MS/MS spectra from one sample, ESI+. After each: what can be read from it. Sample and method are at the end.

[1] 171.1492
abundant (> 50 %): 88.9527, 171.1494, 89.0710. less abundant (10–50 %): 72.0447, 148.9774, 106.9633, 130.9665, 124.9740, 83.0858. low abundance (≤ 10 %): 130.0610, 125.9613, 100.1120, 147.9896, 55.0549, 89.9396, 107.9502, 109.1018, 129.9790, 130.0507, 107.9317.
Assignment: Likely formula C9H18N2O ([M+H]+, ion C9H19N2O+). Retention time: 6.3 min.

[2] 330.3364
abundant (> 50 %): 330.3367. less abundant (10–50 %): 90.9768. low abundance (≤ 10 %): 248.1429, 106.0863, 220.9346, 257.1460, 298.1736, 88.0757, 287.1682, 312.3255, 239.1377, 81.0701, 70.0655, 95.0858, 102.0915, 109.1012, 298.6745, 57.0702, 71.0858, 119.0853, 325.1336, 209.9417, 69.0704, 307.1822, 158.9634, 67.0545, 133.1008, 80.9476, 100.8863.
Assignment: The ion is C20H44NO2+. Retention time: 6.3 min.

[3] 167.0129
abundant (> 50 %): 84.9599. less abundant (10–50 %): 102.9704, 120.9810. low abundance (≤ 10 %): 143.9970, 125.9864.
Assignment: Likely inorganic or metal-containing ion. Retention time: 6.3 min.
